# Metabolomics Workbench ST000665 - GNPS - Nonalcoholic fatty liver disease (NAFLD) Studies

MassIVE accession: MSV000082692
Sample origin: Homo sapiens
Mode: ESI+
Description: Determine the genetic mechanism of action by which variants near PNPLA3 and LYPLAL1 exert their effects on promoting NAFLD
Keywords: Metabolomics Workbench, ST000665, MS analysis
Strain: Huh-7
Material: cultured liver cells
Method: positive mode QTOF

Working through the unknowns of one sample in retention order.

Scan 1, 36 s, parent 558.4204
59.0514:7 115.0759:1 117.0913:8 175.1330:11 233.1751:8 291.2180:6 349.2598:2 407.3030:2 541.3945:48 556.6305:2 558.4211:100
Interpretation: [M+NH4]+ of C27H56O10; best candidate, uncertain: PPG (9), CC(O)COC(C)COC(C)COC(C)COC(C)COC(C)COC(C)COC(C)COC(C)CO.
Possible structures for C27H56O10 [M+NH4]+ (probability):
- PPG (9), CC(O)COC(C)COC(C)COC(C)COC(C)COC(C)COC(C)COC(C)COC(C)CO (0.67)
- something else (0.33)

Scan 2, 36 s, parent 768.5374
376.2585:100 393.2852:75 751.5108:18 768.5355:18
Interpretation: Best ion formula, uncertain: C42H70N7O6+. Another ion of the same compound would help confirm this.

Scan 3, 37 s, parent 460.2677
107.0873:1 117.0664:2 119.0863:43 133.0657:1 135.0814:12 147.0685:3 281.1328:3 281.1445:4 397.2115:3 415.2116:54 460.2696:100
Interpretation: Best ion formula, uncertain: C26H38NO6+.

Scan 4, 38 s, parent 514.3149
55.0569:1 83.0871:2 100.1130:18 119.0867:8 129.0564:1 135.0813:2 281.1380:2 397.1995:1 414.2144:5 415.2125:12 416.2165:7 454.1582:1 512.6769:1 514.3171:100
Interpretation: By mass alone: 119.0867 C9H11+, 100.1130 C6H14N+.

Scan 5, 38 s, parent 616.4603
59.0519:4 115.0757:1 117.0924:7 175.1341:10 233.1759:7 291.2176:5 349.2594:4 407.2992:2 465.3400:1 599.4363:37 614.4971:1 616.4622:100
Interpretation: [M+NH4]+ of C30H62O11; best candidate, uncertain: PPG (10), CC(O)COC(C)COC(C)COC(C)COC(C)COC(C)COC(C)COC(C)COC(C)COC(C)CO. Class: Organooxygen compounds.
Possible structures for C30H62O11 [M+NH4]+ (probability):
- PPG (10), CC(O)COC(C)COC(C)COC(C)COC(C)COC(C)COC(C)COC(C)COC(C)COC(C)CO (0.67)
- CC(O)COC(C)COC(C)COC(C)COC(C)COCC(C)OCC(C)OCC(C)OCC(C)OCC(C)O (0.11)
- something else (0.22)

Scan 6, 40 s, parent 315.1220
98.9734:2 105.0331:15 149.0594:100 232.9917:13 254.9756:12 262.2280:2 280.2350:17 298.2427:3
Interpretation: [M+H]+ of C18H18O5; best candidate, uncertain: Diethylene glycol dibenzoate, O=C(OCCOCCOC(=O)c1ccccc1)c1ccccc1. A better scan would help confirm this.
Possible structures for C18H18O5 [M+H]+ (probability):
- Diethylene glycol dibenzoate, O=C(OCCOCCOC(=O)c1ccccc1)c1ccccc1 (0.60)
- something else (0.40)

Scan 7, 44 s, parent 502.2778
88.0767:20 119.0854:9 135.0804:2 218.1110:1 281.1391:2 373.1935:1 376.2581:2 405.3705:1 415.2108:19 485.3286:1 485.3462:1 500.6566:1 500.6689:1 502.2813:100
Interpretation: By mass alone: 119.0854 C9H11+, 88.0767 C4H10NO+.

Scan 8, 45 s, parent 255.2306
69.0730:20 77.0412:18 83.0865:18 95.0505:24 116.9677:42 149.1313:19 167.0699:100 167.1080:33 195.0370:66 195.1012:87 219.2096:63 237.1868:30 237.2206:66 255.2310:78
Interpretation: Ion formula C16H31O2+; adduct and structure open. A better scan would help confirm this. Much of the strong signal is not assigned to this ion.

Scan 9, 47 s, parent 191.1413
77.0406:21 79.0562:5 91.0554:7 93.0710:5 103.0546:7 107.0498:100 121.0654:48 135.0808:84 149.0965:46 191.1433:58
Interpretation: Likely formula C13H18O ([M+H]+, ion C13H19O+).

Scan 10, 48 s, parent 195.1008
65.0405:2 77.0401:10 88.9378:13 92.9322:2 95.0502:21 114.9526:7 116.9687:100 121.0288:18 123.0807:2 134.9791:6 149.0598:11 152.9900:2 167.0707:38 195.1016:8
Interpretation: Ion formula C11H15O3+; adduct and structure open.

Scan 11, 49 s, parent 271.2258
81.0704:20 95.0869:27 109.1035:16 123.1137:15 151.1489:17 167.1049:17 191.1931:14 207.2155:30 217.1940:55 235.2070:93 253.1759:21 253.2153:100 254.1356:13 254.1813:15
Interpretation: Losses from the precursor: 2 H2O to 235.2070. By mass alone: 151.1489 C11H19+, 81.0704 C6H9+.

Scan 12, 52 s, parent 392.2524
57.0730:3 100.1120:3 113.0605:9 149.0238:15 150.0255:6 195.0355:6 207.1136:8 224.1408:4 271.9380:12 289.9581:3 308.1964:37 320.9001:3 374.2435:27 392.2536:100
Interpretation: Likely formula C21H33N3O4 ([M+H]+, ion C21H34N3O4+).
Possible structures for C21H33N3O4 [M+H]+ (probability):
- CC(C)(C)C(=O)Nc1cc(NC(=O)C(C)(C)C)c(O)c(NC(=O)C(C)(C)C)c1 (in silico) (0.20)
- something else (0.80)

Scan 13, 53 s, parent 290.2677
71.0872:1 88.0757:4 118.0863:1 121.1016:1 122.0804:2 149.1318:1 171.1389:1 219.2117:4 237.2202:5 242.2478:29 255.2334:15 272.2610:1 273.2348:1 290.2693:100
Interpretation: Best ion formula, uncertain: C16H36NO3+.
Possible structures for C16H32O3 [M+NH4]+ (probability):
- Hexadecanoic acid, 8-hydroxy-, (S)-, CCCCCCCCC(O)CCCCCCC(=O)O (0.05)
- 14-hydroxyhexadecanoate, CCC(O)CCCCCCCCCCCCC(=O)O (0.04)
- 3-Hydroxyhexadecanoic acid, CCCCCCCCCCCCCC(O)CC(=O)O (0.04)
- something else (0.87)

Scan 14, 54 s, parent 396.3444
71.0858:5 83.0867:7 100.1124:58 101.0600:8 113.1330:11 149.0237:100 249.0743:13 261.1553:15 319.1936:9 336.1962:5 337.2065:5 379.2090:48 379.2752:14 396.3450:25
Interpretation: By mass alone: 113.1330 C8H17+, 100.1124 C6H14N+, 83.0867 C6H11+.

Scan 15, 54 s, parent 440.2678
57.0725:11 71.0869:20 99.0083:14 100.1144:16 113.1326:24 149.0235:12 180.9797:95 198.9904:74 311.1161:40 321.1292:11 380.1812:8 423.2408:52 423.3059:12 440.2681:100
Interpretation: Likely Docusate, CCCCC(CC)COC(=O)CC(C(=O)OCC(CC)CCCC)S(=O)(=O)O (C20H38O7S, [M+NH4]+). Class: Fatty Acyls.
Possible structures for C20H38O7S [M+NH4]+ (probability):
- Docusate, CCCCC(CC)COC(=O)CC(C(=O)OCC(CC)CCCC)S(=O)(=O)O (0.74)
- 1,4-dioctoxy-1,4-dioxobutane-2-sulfonic acid, CCCCCCCCOC(=O)CC(C(=O)OCCCCCCCC)S(=O)(=O)O (0.04)
- something else (0.22)

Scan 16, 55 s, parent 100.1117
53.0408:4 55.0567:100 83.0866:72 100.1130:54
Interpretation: Ion formula C6H14N+; adduct and structure open.

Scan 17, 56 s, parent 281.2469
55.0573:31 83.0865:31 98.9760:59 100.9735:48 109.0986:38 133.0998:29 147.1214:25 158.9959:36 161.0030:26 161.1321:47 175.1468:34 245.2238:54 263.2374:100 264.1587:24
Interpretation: Losses from the precursor: H2O to 263.2374. By mass alone: 83.0865 C6H11+.

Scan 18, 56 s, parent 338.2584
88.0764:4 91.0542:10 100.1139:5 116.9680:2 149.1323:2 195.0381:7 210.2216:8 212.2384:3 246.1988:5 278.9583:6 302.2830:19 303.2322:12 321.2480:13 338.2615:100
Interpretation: Best ion formula, uncertain: C21H37ClN+. A better scan would help confirm this.

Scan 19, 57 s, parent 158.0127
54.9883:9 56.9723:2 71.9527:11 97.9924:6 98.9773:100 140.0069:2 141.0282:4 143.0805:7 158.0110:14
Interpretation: Reads as inorganic or metal-containing ion.

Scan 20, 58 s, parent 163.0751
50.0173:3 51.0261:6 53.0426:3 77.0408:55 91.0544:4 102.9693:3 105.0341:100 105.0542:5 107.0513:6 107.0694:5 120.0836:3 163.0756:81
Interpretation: Best ion formula, uncertain: C10H11O2+. May be an in-source fragment.

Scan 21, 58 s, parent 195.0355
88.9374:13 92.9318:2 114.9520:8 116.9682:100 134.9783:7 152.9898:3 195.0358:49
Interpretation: Reads as inorganic or metal-containing ion.

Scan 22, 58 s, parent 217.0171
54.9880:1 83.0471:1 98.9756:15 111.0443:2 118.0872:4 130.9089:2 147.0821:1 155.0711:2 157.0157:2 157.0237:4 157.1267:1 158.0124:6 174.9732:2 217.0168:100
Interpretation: Likely iron adduct ion: FeC10H11NO+.

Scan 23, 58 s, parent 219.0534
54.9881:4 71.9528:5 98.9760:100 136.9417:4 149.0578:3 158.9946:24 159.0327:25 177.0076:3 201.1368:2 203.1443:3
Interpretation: Reads as metal adduct ion.

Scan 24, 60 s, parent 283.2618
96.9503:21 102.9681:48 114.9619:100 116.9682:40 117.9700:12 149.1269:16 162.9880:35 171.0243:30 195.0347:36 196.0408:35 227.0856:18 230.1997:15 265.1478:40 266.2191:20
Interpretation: Best ion formula, uncertain: C18H35O2+. Much of the strong signal is not assigned to this ion.

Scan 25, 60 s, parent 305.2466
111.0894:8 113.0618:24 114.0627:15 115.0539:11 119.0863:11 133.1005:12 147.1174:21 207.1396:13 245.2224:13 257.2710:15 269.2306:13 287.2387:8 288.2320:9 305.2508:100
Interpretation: Ion formula C20H33O2+; adduct and structure open.

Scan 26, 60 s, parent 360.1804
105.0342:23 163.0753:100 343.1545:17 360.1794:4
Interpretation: Tentatively Di(propylene glycol) dibenzoate, CC(COCC(C)OC(=O)c1ccccc1)OC(=O)c1ccccc1 or a related isomer (C20H22O5, [M+NH4]+).
Possible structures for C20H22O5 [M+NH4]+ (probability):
- Di(propylene glycol) dibenzoate, CC(COCC(C)OC(=O)c1ccccc1)OC(=O)c1ccccc1 (0.40)
- 3-(3-benzoyloxypropoxy)propyl benzoate, O=C(OCCCOCCCOC(=O)c1ccccc1)c1ccccc1 (0.08)
- 2-(2-benzoyloxypropoxy)propyl benzoate, CC(COC(=O)c1ccccc1)OCC(C)OC(=O)c1ccccc1 (0.04)
- 2-(1-benzoyloxypropan-2-yloxy)propyl benzoate, CC(COC(=O)c1ccccc1)OC(C)COC(=O)c1ccccc1 (0.03)
- something else (0.45)

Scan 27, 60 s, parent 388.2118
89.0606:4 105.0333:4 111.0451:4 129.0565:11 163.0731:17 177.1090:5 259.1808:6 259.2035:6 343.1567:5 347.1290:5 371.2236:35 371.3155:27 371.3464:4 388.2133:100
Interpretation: Losses from the precursor: C2H7N to 343.1567. By mass alone: 111.0451 C6H7O2+, 89.0606 C4H9O2+.

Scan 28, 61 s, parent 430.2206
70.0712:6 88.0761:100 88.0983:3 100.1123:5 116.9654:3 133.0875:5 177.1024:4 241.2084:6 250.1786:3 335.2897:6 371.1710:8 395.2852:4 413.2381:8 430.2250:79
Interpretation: By mass alone: 100.1123 C6H14N+, 88.0761 C4H10NO+.

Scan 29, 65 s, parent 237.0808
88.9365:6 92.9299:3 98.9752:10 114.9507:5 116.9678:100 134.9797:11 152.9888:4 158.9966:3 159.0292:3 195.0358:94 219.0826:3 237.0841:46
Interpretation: Likely calcium adduct ion: CaC8H21O3S+.
